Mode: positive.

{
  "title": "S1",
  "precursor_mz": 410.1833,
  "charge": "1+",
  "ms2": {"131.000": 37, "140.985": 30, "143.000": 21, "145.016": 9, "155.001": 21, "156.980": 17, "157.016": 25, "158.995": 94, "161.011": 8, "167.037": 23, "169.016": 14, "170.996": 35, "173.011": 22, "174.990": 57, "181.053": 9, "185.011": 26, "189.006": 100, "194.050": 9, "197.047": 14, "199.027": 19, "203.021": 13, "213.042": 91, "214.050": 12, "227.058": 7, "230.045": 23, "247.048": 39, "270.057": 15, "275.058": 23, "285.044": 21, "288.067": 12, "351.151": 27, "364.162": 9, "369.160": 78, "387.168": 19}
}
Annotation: Likely metal adduct ion. Estimated probability 0.63. It comes off at 10.4 min.

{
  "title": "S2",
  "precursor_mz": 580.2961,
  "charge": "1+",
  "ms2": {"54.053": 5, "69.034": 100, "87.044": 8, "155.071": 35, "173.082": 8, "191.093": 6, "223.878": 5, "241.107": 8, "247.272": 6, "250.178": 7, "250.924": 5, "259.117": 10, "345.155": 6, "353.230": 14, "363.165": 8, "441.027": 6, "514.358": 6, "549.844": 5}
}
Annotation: Fragment formulas: 241.107 C12H17O5+, 155.071 C8H11O3+, 69.034 C4H5O+. C26H46NO13+; most likely C26H42O13 as [M+NH4]+. No structure assigned. Estimated probability 0.88. It comes off at 8.7 min.
Ranked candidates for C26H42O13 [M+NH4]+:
  CCOC(=O)CC(C)OC(=O)CC(C)OC(=O)CC(C)OC(=O)CC(C)OC(=O)CC(C)OC(=O)CC(C)O (in silico), p=22%
  none of these, p=78%

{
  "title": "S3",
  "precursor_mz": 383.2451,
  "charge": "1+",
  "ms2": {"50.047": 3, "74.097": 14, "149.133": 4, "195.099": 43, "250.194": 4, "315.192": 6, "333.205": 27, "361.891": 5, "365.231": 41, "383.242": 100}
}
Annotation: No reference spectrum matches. No confident formula. Small ions: 149.133 C11H17+, 74.097 C4H12N+. It comes off at 9.2 min.

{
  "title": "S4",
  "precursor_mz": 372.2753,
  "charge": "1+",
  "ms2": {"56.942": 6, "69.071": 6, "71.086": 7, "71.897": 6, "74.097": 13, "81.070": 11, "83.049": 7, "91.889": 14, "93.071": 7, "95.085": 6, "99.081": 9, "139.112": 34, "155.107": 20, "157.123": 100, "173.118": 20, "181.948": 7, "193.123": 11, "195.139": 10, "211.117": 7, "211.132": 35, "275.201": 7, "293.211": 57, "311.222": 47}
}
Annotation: Fragments: 311.222 C18H31O4+, 293.211 C18H29O3+, 157.123 C9H17O2+. Best ion formula, uncertain: C20H38NO5+. Estimated probability 0.71. It comes off at 8.7 min.

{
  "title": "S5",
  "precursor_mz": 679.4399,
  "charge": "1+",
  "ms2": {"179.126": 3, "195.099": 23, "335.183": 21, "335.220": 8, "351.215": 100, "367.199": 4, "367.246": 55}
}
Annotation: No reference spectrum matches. No confident formula. It comes off at 9.5 min.

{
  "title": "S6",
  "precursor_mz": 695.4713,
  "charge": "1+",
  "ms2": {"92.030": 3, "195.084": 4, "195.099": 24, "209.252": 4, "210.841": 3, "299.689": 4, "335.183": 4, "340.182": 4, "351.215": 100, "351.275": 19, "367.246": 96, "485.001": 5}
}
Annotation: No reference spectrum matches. Ranked ion formulas (unconfirmed): C37H68NaO10+ 0.51. If right, neutral C37H68O10, [M+Na]+. It comes off at 9.5 min.

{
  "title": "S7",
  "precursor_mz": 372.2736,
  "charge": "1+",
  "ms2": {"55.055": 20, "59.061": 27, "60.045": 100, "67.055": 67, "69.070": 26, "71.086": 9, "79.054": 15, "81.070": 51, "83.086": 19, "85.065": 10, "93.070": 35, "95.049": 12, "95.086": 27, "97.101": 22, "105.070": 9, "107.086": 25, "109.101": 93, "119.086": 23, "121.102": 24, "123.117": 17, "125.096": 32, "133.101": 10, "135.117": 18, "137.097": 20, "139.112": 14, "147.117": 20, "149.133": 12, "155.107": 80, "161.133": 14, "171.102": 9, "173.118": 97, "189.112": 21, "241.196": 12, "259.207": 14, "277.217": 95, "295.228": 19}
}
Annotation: Best ion formula, uncertain: C20H38NO5+. This scan alone may not settle the call. Estimated probability 0.65. It comes off at 10.4 min.

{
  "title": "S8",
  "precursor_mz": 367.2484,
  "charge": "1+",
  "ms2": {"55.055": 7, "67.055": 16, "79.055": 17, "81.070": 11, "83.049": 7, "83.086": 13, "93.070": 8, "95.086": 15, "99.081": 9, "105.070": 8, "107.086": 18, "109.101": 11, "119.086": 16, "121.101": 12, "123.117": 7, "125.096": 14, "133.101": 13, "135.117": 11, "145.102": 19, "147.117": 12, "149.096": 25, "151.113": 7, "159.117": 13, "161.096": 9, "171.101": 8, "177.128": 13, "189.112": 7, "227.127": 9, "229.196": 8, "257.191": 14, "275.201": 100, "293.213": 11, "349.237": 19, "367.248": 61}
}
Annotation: Fragments: 349.237 C21H33O4+, 275.201 C18H27O2+, 149.096 C10H13O+, 145.102 C11H13+. A weak lead: MG 18:4;O, C21H34O5, [M+H]+. Estimated probability 0.68. It comes off at 8.6 min.

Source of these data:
MS platform: Q Exactive
Material: Tomato
Method: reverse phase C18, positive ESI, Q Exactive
Extract: methanol-water 1:1
Study: Burger ingredients common human diet
Accession: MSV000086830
